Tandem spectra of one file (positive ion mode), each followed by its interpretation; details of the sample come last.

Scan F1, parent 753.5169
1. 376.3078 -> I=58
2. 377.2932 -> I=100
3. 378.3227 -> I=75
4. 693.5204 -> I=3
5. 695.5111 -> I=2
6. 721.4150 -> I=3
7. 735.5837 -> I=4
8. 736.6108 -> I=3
Formula candidates: C41H74N2O8P+, score 0.10. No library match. RT = 8.4 min

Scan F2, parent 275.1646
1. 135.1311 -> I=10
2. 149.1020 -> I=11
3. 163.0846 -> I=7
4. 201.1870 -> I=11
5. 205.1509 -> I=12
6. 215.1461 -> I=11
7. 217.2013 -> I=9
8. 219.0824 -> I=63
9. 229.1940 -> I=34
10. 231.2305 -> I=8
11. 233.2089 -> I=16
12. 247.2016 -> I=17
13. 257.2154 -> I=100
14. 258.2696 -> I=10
Tentative composition C17H23O3+. This scan alone may not settle the call. Much of the strong signal is not assigned to this ion. RT = 12.0 min

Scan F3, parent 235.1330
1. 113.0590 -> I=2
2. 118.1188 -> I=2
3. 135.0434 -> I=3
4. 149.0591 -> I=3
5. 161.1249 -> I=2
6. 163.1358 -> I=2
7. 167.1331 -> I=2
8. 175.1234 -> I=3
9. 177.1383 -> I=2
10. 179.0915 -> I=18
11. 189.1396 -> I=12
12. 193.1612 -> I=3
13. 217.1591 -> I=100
Composition C14H19O3+; not identified further. This scan alone may not settle the call. Much of the strong signal is not assigned to this ion. RT = 8.6 min

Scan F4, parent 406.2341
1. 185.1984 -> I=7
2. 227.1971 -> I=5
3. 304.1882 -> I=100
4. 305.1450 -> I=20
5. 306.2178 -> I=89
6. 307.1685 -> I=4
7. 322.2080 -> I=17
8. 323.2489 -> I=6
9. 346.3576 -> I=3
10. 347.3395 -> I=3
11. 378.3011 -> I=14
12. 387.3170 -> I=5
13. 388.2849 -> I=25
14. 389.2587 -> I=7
Likely formula C21H31N3O5 ([M+H]+, ion C21H32N3O5+). This scan alone may not settle the call. Estimated probability 0.85. RT = 9.7 min.
Annotated peaks: m/z 306.2178 C17H28N3O2+; m/z 304.1882 C13H26N3O5+

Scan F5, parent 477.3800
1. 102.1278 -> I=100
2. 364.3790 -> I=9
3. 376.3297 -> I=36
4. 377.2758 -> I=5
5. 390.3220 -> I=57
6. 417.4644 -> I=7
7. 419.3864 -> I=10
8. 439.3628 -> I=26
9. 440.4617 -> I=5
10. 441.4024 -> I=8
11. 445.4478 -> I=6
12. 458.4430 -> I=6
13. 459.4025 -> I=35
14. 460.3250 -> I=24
Small ions: 102.1278 C6H16N+. Formula candidates: C27H49N4O3+, score 0.16. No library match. RT = 9.2 min

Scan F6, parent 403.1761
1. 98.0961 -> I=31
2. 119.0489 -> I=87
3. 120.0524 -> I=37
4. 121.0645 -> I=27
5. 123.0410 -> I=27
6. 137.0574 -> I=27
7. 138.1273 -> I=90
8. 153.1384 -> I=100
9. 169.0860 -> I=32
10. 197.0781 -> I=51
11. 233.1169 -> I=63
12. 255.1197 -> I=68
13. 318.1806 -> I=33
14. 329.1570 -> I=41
Small ions: 153.1384 C9H17N2+, 138.1273 C9H16N+, 98.0961 C6H12N+. Formula: undetermined. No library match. RT = 6.5 min

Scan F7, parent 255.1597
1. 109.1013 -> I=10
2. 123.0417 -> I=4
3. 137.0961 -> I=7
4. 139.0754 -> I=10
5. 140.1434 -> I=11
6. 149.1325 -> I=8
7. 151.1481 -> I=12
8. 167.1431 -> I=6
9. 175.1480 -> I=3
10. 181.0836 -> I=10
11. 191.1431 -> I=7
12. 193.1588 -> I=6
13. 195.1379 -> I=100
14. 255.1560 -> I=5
Likely formula C14H22O4 ([M+H]+, ion C14H23O4+). Estimated probability 0.90. RT = 3.8 min.
Annotated peaks: m/z 255.1560 precursor; m/z 195.1379 C12H19O2+ loss of C2H4O2; m/z 193.1588 C13H21O+ loss of CH2O3; m/z 191.1431 C13H19O+ loss of CH2O2 + H2O; m/z 167.1431 C11H19O+ loss of C3H4O3; m/z 151.1481 C11H19+; m/z 149.1325 C11H17+; m/z 139.0754 C8H11O2+; m/z 137.0961 C9H13O+; m/z 109.1013 C8H13+

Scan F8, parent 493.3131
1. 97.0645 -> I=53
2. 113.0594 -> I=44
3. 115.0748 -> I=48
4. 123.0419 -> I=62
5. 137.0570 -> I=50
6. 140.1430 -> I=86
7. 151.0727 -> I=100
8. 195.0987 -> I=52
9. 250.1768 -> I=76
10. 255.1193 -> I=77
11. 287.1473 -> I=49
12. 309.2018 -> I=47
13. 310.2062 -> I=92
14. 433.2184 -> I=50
Small ions: 140.1430 C9H18N+. Formula: undetermined. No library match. RT = 5.4 min

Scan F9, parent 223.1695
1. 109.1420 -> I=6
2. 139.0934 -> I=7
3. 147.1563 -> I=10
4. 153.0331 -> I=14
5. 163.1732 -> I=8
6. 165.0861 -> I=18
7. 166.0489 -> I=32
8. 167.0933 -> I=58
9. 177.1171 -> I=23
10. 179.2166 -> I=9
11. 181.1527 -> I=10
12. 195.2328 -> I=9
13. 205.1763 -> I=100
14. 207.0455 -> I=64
Composition C14H23O2+; not identified further. This scan alone may not settle the call. Much of the strong signal is not assigned to this ion. RT = 11.8 min

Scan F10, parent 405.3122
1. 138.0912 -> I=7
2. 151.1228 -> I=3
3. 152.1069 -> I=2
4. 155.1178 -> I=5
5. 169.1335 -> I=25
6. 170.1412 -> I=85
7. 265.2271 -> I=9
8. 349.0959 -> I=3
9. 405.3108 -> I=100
Formula candidates: C24H41N2O3+, score 0.81. The first would be C24H40N2O3 as [M+H]+. Assuming C24H41N2O3+: fragments: 265.2271 C16H29N2O+, 169.1335 C9H17N2O+, 155.1178 C8H15N2O+, 138.0912 C8H12NO+. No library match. RT = 12.5 min

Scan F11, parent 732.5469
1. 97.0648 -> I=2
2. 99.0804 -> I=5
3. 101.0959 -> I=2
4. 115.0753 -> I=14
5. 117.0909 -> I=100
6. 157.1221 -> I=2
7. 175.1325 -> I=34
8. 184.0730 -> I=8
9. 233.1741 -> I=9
[M+NH4]+ of C36H74O13, probably PPG (12), CC(O)COC(C)COC(C)COC(C)COC(C)COC(C)COC(C)COC(C)COC(C)COC(C)COC(C)COC(C)CO. Class: Organooxygen compounds. Estimated probability 0.89. RT = 10.3 min.
Annotated peaks: m/z 233.1741 C12H25O4+; m/z 175.1325 C9H19O3+; m/z 117.0909 C6H13O2+; m/z 115.0753 C6H11O2+; m/z 99.0804 C6H11O+
Structure candidates for C36H74O13 [M+NH4]+, most likely first: 89% PPG (12), CC(O)COC(C)COC(C)COC(C)COC(C)COC(C)COC(C)COC(C)COC(C)COC(C)COC(C)COC(C)CO; 11% not listed

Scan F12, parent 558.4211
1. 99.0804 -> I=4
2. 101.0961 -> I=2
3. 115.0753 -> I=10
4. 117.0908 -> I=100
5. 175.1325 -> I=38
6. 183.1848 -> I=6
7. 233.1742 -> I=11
[M+NH4]+ of C27H56O10; best candidate, uncertain: PPG (9), CC(O)COC(C)COC(C)COC(C)COC(C)COC(C)COC(C)COC(C)COC(C)CO. Class: Organooxygen compounds. Estimated probability 0.67. RT = 7.4 min.
Annotated peaks: m/z 233.1742 C12H25O4+; m/z 175.1325 C9H19O3+; m/z 117.0908 C6H13O2+; m/z 115.0753 C6H11O2+; m/z 99.0804 C6H11O+
Structure candidates for C27H56O10 [M+NH4]+, most likely first: 67% PPG (9), CC(O)COC(C)COC(C)COC(C)COC(C)COC(C)COC(C)COC(C)COC(C)CO; 33% not listed

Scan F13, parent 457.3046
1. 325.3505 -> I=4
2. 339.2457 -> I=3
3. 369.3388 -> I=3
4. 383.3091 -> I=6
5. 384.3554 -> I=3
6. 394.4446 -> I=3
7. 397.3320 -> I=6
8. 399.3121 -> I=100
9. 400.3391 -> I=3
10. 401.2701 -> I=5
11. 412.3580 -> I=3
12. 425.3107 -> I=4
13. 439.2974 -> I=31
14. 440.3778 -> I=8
Formula candidates: C25H46O5P+, score 0.10. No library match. RT = 14.6 min

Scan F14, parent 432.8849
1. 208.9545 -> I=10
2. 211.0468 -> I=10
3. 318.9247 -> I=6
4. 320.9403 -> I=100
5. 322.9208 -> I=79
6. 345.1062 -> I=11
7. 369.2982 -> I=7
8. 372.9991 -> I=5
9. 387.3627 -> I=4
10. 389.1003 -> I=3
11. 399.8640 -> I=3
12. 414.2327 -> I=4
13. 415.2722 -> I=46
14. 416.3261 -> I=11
Reads as inorganic or metal-containing ion. This scan alone may not settle the call. Estimated probability 0.78. RT = 0.4 min

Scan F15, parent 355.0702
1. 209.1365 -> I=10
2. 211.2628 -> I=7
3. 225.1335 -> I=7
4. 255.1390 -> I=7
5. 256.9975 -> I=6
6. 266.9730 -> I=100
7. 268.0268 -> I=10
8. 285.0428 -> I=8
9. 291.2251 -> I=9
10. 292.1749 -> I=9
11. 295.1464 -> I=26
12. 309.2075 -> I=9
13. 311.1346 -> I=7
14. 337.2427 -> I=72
Reads as siloxane background ion. This scan alone may not settle the call. Estimated probability 0.93. RT = 2.4 min

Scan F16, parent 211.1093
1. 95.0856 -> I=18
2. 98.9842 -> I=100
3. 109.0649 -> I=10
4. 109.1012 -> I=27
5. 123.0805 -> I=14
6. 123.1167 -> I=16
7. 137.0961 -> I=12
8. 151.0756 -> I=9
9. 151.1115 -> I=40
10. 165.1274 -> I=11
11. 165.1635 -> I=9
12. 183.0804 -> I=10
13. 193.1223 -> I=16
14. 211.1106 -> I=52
Likely formula C8H19O4P ([M+H]+, ion C8H20O4P+). Estimated probability 0.75. RT = 13.6 min.
Annotated peaks: m/z 211.1106 precursor; m/z 123.0805 C8H11O+ loss of H9O3P; m/z 109.1012 C8H13+; m/z 109.0649 C7H9O+; m/z 98.9842 H4O4P+; m/z 95.0856 C7H11+
Structure candidates for C8H19O4P [M+H]+, most likely first: 7% Di-n-butyl phosphate, CCCCOP(=O)(O)OCCCC; 5% 2-Ethylhexyl dihydrogen phosphate, CCCCC(CC)COP(=O)(O)O; 4% Octyl dihydrogen phosphate, CCCCCCCCOP(=O)(O)O; 84% not listed

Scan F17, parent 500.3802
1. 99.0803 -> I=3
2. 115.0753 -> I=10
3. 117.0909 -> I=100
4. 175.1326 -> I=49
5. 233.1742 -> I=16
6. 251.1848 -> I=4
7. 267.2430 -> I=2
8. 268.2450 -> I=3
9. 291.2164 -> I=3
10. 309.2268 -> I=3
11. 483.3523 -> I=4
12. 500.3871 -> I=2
[M+NH4]+ of C24H50O9, probably PPG (8), CC(O)COC(C)COC(C)COC(C)COC(C)COC(C)COC(C)COC(C)CO. Class: Organooxygen compounds. Estimated probability 0.77. RT = 6.5 min.
Annotated peaks: m/z 251.1848 C12H27O5+; m/z 233.1742 C12H25O4+; m/z 175.1326 C9H19O3+; m/z 117.0909 C6H13O2+; m/z 115.0753 C6H11O2+
Structure candidates for C24H50O9 [M+NH4]+, most likely first: 77% PPG (8), CC(O)COC(C)COC(C)COC(C)COC(C)COC(C)COC(C)COC(C)CO; 5% OCCCOCCCOCCCOCCCOCCCOCCCOCCCOCCCO; 4% CC(O)COC(C)COC(C)COC(C)COCC(C)OCC(C)OCC(C)OCC(C)O; 14% not listed

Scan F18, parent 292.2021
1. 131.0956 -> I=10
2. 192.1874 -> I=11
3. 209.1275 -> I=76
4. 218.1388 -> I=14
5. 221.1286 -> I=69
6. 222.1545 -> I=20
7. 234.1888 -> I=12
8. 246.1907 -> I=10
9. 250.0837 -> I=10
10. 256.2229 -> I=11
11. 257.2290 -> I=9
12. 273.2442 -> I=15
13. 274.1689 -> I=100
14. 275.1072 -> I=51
Formula candidates: C16H26N3O2+, score 0.19. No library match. RT = 5.2 min

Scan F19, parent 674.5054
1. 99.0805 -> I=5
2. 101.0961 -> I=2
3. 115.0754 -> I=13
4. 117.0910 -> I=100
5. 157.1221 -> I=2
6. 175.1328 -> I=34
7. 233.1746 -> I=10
[M+NH4]+ of C33H68O12; probably PPG (11), CC(O)COC(C)COC(C)COC(C)COC(C)COC(C)COC(C)COC(C)COC(C)COC(C)COC(C)CO or a near isomer. Class: Organooxygen compounds. Estimated probability 0.80. RT = 9.3 min.
Annotated peaks: m/z 233.1746 C12H25O4+; m/z 175.1328 C9H19O3+; m/z 117.0910 C6H13O2+; m/z 115.0754 C6H11O2+; m/z 99.0805 C6H11O+
Structure candidates for C33H68O12 [M+NH4]+, most likely first: 36% PPG (11), CC(O)COC(C)COC(C)COC(C)COC(C)COC(C)COC(C)COC(C)COC(C)COC(C)COC(C)CO; 64% not listed

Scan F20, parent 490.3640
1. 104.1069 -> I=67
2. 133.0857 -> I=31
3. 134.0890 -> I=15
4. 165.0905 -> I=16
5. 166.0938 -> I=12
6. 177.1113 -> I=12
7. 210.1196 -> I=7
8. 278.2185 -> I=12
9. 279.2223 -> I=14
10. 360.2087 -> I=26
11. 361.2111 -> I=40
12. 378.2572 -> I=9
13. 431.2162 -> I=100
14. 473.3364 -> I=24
Losses from the precursor: NH3 to 473.3364. Small ions: 104.1069 C5H14NO+. Possible markers: 104.1069 (choline). Formula: undetermined. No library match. RT = 14.3 min

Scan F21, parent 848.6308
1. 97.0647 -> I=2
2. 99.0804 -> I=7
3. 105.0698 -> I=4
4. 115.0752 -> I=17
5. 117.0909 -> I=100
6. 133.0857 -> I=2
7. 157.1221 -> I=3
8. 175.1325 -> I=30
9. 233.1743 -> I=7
[M+NH4]+ of C42H86O15, probably CC(O)COC(C)COC(C)COC(C)COC(C)COC(C)COC(C)COC(C)COC(C)COC(C)COC(C)COC(C)COC(C)COC(C)CO. Class: Organooxygen compounds. Estimated probability 0.78. RT = 12.7 min.
Annotated peaks: m/z 233.1743 C12H25O4+; m/z 175.1325 C9H19O3+; m/z 117.0909 C6H13O2+; m/z 115.0752 C6H11O2+; m/z 105.0698 C8H9+; m/z 99.0804 C6H11O+
Structure candidates for C42H86O15 [M+NH4]+, most likely first: 78% CC(O)COC(C)COC(C)COC(C)COC(C)COC(C)COC(C)COC(C)COC(C)COC(C)COC(C)COC(C)COC(C)COC(C)CO; 22% not listed

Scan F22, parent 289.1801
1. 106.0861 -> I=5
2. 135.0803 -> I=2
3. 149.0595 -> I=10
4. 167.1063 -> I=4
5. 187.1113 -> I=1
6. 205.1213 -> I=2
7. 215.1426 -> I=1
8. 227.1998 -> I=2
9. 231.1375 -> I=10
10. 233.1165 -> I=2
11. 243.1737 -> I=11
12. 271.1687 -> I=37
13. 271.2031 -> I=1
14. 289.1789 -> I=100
Likely formula C18H24O3 ([M+H]+, ion C18H25O3+). Estimated probability 0.84. RT = 10.9 min.
Annotated peaks: m/z 289.1789 precursor; m/z 271.1687 C18H23O2+ loss of H2O; m/z 243.1737 C17H23O+ loss of CH2O2; m/z 233.1165 C14H17O3+ loss of C4H8; m/z 231.1375 C15H19O2+ loss of C3H6O; m/z 205.1213 C13H17O2+ loss of C5H8O; m/z 167.1063 C10H15O2+; m/z 149.0595 C9H9O2+; m/z 135.0803 C9H11O+

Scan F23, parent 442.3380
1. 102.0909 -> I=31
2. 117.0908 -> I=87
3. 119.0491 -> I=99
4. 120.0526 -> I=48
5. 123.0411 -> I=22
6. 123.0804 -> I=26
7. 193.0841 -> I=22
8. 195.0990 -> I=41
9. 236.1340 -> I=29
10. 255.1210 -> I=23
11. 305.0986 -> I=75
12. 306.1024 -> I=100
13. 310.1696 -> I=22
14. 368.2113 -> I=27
Formula: undetermined. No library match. RT = 5.9 min

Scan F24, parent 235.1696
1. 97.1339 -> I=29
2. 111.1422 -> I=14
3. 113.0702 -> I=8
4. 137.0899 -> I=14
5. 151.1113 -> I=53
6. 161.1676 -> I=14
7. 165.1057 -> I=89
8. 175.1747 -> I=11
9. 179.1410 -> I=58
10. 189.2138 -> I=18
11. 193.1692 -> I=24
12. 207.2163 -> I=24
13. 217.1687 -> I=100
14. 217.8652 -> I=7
Composition C15H23O2+; not identified further. This scan alone may not settle the call. Much of the strong signal is not assigned to this ion. RT = 12.6 min

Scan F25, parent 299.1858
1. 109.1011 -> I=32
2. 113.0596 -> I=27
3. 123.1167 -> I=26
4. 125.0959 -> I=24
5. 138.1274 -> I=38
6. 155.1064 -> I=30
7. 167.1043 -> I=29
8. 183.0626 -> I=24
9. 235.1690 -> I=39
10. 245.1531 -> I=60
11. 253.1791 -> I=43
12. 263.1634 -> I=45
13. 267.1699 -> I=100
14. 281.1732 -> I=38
Tentative composition C16H27O5+. This scan alone may not settle the call. Estimated probability 0.52. RT = 5.2 min.
Annotated peaks: m/z 281.1732 C16H25O4+ loss of H2O; m/z 263.1634 C16H23O3+ loss of 2 H2O; m/z 253.1791 C15H25O3+ loss of CH2O2; m/z 245.1531 C16H21O2+ loss of 3 H2O; m/z 235.1690 C15H23O2+ loss of CH2O2 + H2O; m/z 155.1064 C9H15O2+; m/z 125.0959 C8H13O+; m/z 123.1167 C9H15+; m/z 113.0596 C6H9O2+; m/z 109.1011 C8H13+

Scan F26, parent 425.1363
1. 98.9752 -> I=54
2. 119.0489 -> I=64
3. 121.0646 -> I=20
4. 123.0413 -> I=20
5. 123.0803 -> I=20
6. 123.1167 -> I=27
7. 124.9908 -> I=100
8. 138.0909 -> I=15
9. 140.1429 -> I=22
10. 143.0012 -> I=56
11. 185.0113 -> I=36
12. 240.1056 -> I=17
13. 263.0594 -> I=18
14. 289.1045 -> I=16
Small ions: 140.1429 C9H18N+, 123.1167 C9H15+. Formula: undetermined. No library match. RT = 7.4 min

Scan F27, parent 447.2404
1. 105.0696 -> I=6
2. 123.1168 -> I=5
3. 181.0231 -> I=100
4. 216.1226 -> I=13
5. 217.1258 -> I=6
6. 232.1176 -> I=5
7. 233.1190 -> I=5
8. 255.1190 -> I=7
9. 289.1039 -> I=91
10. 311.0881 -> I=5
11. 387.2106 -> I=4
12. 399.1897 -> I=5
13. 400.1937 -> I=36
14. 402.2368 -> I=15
Small ions: 123.1168 C9H15+, 105.0696 C8H9+. Formula: undetermined. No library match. RT = 6.6 min

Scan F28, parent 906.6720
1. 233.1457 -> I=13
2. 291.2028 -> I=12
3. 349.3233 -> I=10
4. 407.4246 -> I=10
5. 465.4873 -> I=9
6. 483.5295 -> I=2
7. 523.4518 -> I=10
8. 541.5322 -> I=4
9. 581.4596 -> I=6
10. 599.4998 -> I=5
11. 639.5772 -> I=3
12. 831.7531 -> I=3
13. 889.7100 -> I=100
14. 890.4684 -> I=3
Composition C45H96NO16+; not identified further. This scan alone may not settle the call. Much of the strong signal is not assigned to this ion. RT = 14.0 min

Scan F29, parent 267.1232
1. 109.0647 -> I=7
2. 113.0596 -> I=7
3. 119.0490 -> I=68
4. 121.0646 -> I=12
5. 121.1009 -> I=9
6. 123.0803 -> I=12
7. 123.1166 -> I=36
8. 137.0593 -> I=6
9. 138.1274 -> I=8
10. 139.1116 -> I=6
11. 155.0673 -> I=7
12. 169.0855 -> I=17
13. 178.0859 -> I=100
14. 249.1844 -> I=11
Tentative composition C14H19O5+. Estimated probability 0.77. RT = 6.6 min.
Annotated peaks: m/z 169.0855 C9H13O3+ loss of C5H6O2; m/z 139.1116 C9H15O+; m/z 137.0593 C8H9O2+; m/z 123.1166 C9H15+; m/z 123.0803 C8H11O+; m/z 121.1009 C9H13+; m/z 121.0646 C8H9O+; m/z 119.0490 C8H7O+; m/z 113.0596 C6H9O2+; m/z 109.0647 C7H9O+

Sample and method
Sample origin: Homo sapiens
Instrument: LTQ Orbitrap Velos
Preparation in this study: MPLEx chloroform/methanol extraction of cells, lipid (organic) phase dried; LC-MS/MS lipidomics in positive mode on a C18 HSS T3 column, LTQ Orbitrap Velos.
Study design: Lipidomics of primary human lung fibroblasts infected with recombinant MERS coronavirus (icMERS-CoV) or mock-infected, sampled over a 0 to 48 h time course. The design aims to capture host lipid responses to infection.
Run details: material: primary lung fibroblasts; method: lipidomics LC-MS/MS, HSST3 column, positive mode; treatment: icMERS-CoV infection; time: 36 h
Study: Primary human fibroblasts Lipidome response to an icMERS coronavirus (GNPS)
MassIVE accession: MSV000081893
